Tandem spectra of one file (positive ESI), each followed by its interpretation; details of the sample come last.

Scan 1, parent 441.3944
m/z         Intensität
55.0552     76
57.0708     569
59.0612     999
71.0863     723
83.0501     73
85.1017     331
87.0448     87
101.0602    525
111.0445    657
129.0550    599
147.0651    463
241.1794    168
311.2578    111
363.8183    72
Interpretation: Ion C27H53O4+, likely [M+H]+ of C27H52O4; structure open. Confidence 0.90. Elutes at 0.4 min.
Chance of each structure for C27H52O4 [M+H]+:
CCCCCCCCCCCCCOC(=O)CCCCC(=O)OCCCCCCCC (in silico): 14%
something else: 86%
Peaks:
311.2578: C19H35O3+
147.0651: C6H11O4+
129.0550: C6H9O3+
111.0445: C6H7O2+
101.0602: C5H9O2+
87.0448: C4H7O2+
85.1017: C6H13+
83.0501: C5H7O+
71.0863: C5H11+
57.0708: C4H9+
55.0552: C4H7+

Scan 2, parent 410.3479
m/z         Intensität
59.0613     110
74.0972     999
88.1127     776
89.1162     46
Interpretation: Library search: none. Candidate ion formulas, none certain: C22H44N5O2+ 0.28. Low-mass fragments fit 88.1127 C5H14N+, 74.0972 C4H12N+, 59.0613 C2H7N2+. Elutes at 0.6 min.

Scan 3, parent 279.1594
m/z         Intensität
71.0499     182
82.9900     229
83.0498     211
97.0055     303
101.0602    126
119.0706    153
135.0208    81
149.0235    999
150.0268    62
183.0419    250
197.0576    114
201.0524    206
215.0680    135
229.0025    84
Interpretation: Ion C16H23O4+, likely [M+H]+ of C16H22O4; structure open. Confidence 0.81. Elutes at 0.6 min.
Chance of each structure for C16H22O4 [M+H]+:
Dibutyl phthalate, CCCCOC(=O)c1ccccc1C(=O)OCCCC: 28%
Octyl hydrogen phthalate, CCCCCCCCOC(=O)c1ccccc1C(=O)O: 7%
Diisobutyl phthalate, CC(C)COC(=O)c1ccccc1C(=O)OCC(C)C: 5%
Butyl isobutyl phthalate, CCCCOC(=O)c1ccccc1C(=O)OCC(C)C: 3%
something else: 57%
Peaks:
149.0235: C8H5O3+
119.0706: C5H11O3+
101.0602: C5H9O2+
83.0498: C5H7O+
71.0499: C4H7O+

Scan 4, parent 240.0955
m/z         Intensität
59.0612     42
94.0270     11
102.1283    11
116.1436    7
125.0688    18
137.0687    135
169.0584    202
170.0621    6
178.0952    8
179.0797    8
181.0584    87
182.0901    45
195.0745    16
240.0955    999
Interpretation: [M+Na]+ of C8H15N3O4; best candidate, uncertain: 2-[bis(3-amino-3-oxopropyl)amino]acetic acid, NC(=O)CCN(CCC(N)=O)CC(=O)O. Confidence 0.57. Elutes at 0.6 min.
Chance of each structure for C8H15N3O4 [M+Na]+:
2-[bis(3-amino-3-oxopropyl)amino]acetic acid, NC(=O)CCN(CCC(N)=O)CC(=O)O: 57%
something else: 43%
Peaks:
240.0955: precursor
195.0745: C7H12N2NaO3+
182.0901: C6H13N3NaO2+
181.0584: C6H10N2NaO3+
169.0584: C5H10N2NaO3+
137.0687: C5H10N2NaO+
125.0688: C4H10N2NaO+
94.0270: C3H5NNaO+
59.0612: C2H7N2+

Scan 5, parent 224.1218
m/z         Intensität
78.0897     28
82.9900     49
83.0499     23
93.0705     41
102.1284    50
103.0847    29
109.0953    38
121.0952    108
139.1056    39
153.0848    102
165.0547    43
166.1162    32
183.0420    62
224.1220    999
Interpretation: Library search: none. Formula: undetermined. Low-mass fragments fit 93.0705 C7H9+. Elutes at 0.6 min.

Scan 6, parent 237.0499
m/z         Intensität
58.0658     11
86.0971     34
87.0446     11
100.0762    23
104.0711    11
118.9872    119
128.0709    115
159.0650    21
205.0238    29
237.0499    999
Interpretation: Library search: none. Formula: undetermined. Neutral losses: CH4O to 205.0238. Low-mass fragments fit 87.0446 C4H7O2+, 58.0658 C3H8N+. Elutes at 0.6 min.

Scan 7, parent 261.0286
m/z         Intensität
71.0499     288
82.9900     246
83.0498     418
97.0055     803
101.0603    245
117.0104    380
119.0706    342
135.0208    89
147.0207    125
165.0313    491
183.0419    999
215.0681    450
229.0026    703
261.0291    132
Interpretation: Probably not a sample metabolite as such: calcium adduct ion, CaC8H13O7+. Confidence 0.67. Elutes at 0.6 min.

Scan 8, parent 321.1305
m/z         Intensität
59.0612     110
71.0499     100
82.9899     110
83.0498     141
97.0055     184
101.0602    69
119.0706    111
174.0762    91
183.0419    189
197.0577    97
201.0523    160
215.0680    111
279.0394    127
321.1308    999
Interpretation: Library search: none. Formula: undetermined. Low-mass fragments fit 119.0706 C5H11O3+, 101.0602 C5H9O2+, 83.0498 C5H7O+, 71.0499 C4H7O+, 59.0612 C2H7N2+. Elutes at 0.6 min.

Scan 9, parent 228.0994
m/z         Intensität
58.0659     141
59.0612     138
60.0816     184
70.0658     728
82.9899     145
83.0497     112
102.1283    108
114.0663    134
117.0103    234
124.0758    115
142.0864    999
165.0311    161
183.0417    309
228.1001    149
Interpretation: Ion C9H14N3O4+, likely [M+H]+ of C9H13N3O4; structure open. Confidence 0.81. Elutes at 0.7 min.
Peaks:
228.1001: precursor
183.0417: C7H7N2O4+
165.0311: C7H5N2O3+
142.0864: C7H12NO2+
124.0758: C7H10NO+
114.0663: C4H8N3O+
83.0497: C5H7O+
70.0658: C4H8N+
60.0816: C3H10N+
59.0612: C2H7N2+
58.0659: C3H8N+

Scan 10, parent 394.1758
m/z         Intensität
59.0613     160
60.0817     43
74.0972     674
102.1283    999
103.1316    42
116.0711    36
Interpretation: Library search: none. Candidate ion formulas, none certain: C22H24N3O4+ 0.80. If right, neutral C22H23N3O4, [M+H]+. If C22H24N3O4+: assigned ions: 102.1283 C6H16N+, 74.0972 C4H12N+, 60.0817 C3H10N+, 59.0613 C2H7N2+. Elutes at 0.7 min.

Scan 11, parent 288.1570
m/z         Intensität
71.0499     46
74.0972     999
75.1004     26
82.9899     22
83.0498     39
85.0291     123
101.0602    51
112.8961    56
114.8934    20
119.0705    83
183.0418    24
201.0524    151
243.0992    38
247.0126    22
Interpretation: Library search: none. Formula: undetermined. Low-mass fragments fit 119.0705 C5H11O3+, 101.0602 C5H9O2+, 85.0291 C4H5O2+, 74.0972 C4H12N+. Elutes at 0.7 min.

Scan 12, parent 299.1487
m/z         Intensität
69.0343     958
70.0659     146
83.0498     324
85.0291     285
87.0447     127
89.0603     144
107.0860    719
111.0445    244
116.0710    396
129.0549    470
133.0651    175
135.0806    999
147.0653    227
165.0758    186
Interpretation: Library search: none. Formula: undetermined. Low-mass fragments fit 116.0710 C5H10NO2+, 111.0445 C6H7O2+, 107.0860 C8H11+, 89.0603 C4H9O2+, 87.0447 C4H7O2+, 85.0291 C4H5O2+, 83.0498 C5H7O+, 70.0659 C4H8N+, 69.0343 C4H5O+. Elutes at 0.7 min.

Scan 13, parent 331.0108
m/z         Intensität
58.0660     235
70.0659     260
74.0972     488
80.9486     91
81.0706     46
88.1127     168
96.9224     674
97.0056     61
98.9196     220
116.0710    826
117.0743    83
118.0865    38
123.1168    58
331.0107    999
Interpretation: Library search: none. Formula: undetermined. Low-mass fragments fit 123.1168 C9H15+, 116.0710 C5H10NO2+, 88.1127 C5H14N+, 81.0706 C6H9+, 74.0972 C4H12N+, 70.0659 C4H8N+, 58.0660 C3H8N+. Elutes at 0.7 min.

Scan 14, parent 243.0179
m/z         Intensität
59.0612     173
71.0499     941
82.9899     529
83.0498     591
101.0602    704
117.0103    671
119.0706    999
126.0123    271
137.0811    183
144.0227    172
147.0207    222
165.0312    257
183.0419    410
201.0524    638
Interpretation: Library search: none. Candidate ion formulas, none certain: C6H13O6P2+ 0.41. Low-mass fragments fit 119.0706 C5H11O3+, 101.0602 C5H9O2+, 83.0498 C5H7O+, 71.0499 C4H7O+. Elutes at 0.7 min.

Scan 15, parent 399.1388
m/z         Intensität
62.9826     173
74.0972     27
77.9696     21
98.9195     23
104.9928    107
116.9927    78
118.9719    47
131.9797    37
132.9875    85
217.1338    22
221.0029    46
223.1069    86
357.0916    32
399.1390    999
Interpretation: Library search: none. Formula: undetermined. Neutral losses: C6H8O6 to 223.1069. Low-mass fragments fit 74.0972 C4H12N+. Elutes at 0.7 min.

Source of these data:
Sample origin: Homo sapiens
Material: plasma
Extract: chloroform/methanol (2:1)
Data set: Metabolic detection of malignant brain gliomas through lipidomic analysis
